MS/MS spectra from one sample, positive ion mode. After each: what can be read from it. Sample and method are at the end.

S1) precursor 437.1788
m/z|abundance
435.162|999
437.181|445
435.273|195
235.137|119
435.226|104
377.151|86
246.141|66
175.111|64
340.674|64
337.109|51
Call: Tentative composition C20H30NaO9+. This scan alone may not settle the call. Retention 4.1 min.

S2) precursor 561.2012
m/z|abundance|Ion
323.080|999|
341.090|855|
197.013|367|
215.022|367|
515.196|266|C28H27F4N2O3+ (loss of CH2O2)
313.094|249|
179.001|228|
342.093|209|
295.086|194|
160.991|143|C5HF2NO3+•
Call: Tentative composition C29H29F4N2O5+. This scan alone may not settle the call. (p = 0.74). Retention 4.0 min.

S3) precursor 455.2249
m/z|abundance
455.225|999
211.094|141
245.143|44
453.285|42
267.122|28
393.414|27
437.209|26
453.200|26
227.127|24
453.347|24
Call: Tentative composition C21H36NaO9+. Retention 4.1 min.

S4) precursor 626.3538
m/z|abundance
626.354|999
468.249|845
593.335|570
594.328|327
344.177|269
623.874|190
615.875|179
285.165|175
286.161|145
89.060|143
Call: Tentative composition C30H53NNaO11+. This ion alone may not settle the call. Retention 3.5 min.

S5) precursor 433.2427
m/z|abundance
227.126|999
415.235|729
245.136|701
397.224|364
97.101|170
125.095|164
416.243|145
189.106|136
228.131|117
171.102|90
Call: Tentative composition C21H37O9+. This scan alone may not settle the call. Retention 4.2 min.

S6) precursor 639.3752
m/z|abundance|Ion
468.244|999|
593.332|919|C33H45N4O6+ (loss of C2H6O)
639.374|604|C35H51N4O7+ precursor
344.171|497|C16H26NO7+
343.169|278|C24H23O2+
594.340|248|
469.248|216|
337.099|201|
285.161|157|C17H21N2O2+
323.177|157|C25H23+
Call: C35H51N4O7+; most likely C35H50N4O7 as [M+H]+. No structure assigned. Likely class: Tetrapyrroles and derivatives. This scan alone may not settle the call. (p = 0.87). Retention 3.6 min.

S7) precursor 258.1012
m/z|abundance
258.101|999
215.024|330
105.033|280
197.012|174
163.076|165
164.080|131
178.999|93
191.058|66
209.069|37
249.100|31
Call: Likely calcium adduct ion: CaC10H20NO4+. (p = 0.52). Retention 3.9 min.

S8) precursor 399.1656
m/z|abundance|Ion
149.059|999|C9H9O2+
189.076|118|C8H13O5+
150.062|112|
233.099|75|
296.118|70|
293.090|68|
343.254|68|
238.158|62|
337.127|61|C17H21O7+ (loss of C2H6O2)
337.097|60|
Call: Tentative composition C19H27O9+. This scan alone may not settle the call. (p = 0.80). Retention 3.8 min.

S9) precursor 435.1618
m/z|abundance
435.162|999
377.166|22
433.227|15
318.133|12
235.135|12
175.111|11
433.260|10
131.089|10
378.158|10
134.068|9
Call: Tentative composition C20H28NaO9+. This scan alone may not settle the call. Retention 4.1 min.

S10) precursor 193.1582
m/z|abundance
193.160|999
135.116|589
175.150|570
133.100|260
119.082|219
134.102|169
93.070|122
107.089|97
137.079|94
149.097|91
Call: Ion formula C13H21O+; adduct and structure open. This scan alone may not settle the call. Retention 3.7 min.

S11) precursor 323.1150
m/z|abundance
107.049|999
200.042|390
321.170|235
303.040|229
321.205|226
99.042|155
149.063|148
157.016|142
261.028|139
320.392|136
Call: Tentative composition C16H20ClN2O3+. Some main peaks are unassigned, so the spectrum may be mixed. Retention 3.7 min.

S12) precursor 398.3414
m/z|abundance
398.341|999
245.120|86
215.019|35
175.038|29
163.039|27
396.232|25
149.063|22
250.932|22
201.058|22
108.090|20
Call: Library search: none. No confident formula. Retention 4.1 min.

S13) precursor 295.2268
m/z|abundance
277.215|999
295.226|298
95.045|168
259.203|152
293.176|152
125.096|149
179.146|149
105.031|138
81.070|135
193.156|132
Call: Ion formula C18H31O3+; adduct and structure open. Retention 4.0 min.

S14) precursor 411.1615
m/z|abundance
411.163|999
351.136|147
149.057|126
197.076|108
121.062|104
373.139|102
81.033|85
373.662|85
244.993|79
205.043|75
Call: Tentative composition C18H28NaO9+. This scan alone may not settle the call. Retention 3.8 min.

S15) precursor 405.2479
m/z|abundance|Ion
387.240|999|
245.138|456|C12H21O5+
125.096|374|C8H13O+
217.143|307|C11H21O4+
227.127|195|C12H19O4+
369.225|177|C20H33O6+ (loss of 2 H2O)
189.114|151|
388.241|149|
97.103|80|
171.099|78|
Call: Tentative composition C20H37O8+. This scan alone may not settle the call. (p = 0.80). Retention 4.0 min.

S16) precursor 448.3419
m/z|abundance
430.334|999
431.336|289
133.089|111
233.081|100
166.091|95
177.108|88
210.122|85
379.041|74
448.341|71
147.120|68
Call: Tentative composition C27H46NO4+. Retention 3.5 min.

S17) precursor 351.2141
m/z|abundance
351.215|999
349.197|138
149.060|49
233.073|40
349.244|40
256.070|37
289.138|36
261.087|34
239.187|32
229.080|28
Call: Tentative composition C20H31O5+. This scan alone may not settle the call. Retention 4.3 min.

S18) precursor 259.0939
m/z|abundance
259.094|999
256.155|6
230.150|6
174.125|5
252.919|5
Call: Ion formula C13H16NaO4+; adduct and structure open. This scan alone may not settle the call. Retention 4.1 min.

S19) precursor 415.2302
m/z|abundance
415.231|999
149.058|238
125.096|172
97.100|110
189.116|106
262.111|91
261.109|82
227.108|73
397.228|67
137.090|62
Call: Tentative composition C21H35O8+. This scan alone may not settle the call. Retention 4.2 min.

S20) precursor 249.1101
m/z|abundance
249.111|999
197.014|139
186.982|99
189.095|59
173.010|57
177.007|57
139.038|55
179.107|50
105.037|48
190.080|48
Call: Tentative composition C12H18NaO4+. This scan alone may not settle the call. Retention 3.5 min.

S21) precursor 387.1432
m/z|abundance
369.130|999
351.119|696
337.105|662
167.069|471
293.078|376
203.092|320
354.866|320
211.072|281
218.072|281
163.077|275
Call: Ion formula C21H23O7+; adduct and structure open. This scan alone may not settle the call. Retention 3.5 min.

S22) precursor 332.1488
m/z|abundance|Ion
149.060|999|C9H9O2+
105.032|174|
150.065|57|
330.257|56|
Call: Likely Diethylene glycol dibenzoate, O=C(OCCOCCOC(=O)c1ccccc1)c1ccccc1 (C18H18O5, [M+NH4]+). This scan alone may not settle the call. (p = 0.72). Retention 3.8 min.
Structure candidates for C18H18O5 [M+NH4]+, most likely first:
Diethylene glycol dibenzoate, O=C(OCCOCCOC(=O)c1ccccc1)c1ccccc1: 72%
other: 28%

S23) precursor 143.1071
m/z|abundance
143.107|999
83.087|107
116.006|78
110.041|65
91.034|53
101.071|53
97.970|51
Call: Ion formula C8H15O2+; adduct and structure open. This scan alone may not settle the call. Retention 4.3 min.

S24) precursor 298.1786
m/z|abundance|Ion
126.092|999|C7H12NO+
83.086|431|C6H11+
298.179|359|C17H25NNaO2+ precursor
285.158|261|
127.097|144|
225.142|116|
166.086|111|C9H12NO2+
211.123|82|
124.077|80|
268.165|78|
Call: Tentative composition C17H25NNaO2+. This scan alone may not settle the call. (p = 0.71). Retention 3.5 min.
Structure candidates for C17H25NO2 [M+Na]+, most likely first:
Menthyl anthranilate, CC1CCC(C(C)C)C(OC(=O)c2ccccc2N)C1: 13%
other: 87%

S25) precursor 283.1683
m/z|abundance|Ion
107.049|999|C7H7O+
283.169|344|C19H23O2+ precursor
189.127|146|C13H17O+ (loss of C6H6O)
133.065|90|C9H9O+
108.050|59|
215.022|49|
105.031|46|
121.060|42|
Call: Ion formula C19H23O2+; adduct and structure open. This scan alone may not settle the call. (p = 0.95). Retention 3.6 min.

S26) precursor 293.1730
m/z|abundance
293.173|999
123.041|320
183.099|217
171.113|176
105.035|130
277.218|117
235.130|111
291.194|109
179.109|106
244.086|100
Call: Tentative composition C15H26NaO4+. This scan alone may not settle the call. Retention 4.2 min.

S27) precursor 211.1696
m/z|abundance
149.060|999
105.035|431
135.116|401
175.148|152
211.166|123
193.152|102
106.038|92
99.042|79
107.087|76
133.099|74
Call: Ion formula C13H23O2+; adduct and structure open. This scan alone may not settle the call. Some main peaks are unassigned, so the spectrum may be mixed. Retention 3.8 min.

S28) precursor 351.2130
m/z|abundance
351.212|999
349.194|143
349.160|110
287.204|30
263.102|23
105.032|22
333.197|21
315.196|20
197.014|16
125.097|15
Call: Tentative composition C18H32NaO5+. This scan alone may not settle the call. Retention 3.6 min.

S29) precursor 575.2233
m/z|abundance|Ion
337.105|999|
261.110|538|C13H18NaO4+
338.107|205|
262.113|83|
Call: Tentative composition C31H36NaO9+. (p = 0.60). Retention 4.0 min.

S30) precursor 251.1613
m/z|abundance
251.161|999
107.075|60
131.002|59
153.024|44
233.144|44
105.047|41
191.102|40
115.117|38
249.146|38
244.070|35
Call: Tentative composition C13H24NaO3+. This scan alone may not settle the call. Retention 3.7 min.

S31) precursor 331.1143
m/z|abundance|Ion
149.060|999|C9H9O2+
331.113|359|C16H20NaO6+ precursor
105.033|106|C7H5O+
150.064|90|
Call: Tentative composition C16H20NaO6+. This scan alone may not settle the call. (p = 0.81). Retention 4.1 min.

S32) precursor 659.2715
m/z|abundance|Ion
181.050|999|C9H9O4+
343.100|280|C15H19O9+
281.152|152|C19H21O2+
182.054|92|
187.112|83|C13H15O+
284.088|82|
107.049|78|C7H7O+
337.105|72|C20H17O5+
209.086|69|
133.065|66|C9H9O+
Call: C34H43O13+; most likely C34H42O13 as [M+H]+. No structure assigned. This scan alone may not settle the call. (p = 0.70). Retention 3.5 min.

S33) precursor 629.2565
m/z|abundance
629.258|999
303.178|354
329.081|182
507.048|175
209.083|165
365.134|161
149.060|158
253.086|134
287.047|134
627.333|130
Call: Ion formula C31H42NaO12+; adduct and structure open. This ion alone may not settle the call. Retention 3.7 min.

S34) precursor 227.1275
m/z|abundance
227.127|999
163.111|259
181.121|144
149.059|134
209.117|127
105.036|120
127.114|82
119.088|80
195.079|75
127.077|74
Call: Ion formula C12H19O4+; adduct and structure open. Retention 3.5 min.

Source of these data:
Organism: Homo sapiens
Mass spectrometer: maXis
This injection: material: feces
Data set: Danone fermentation study
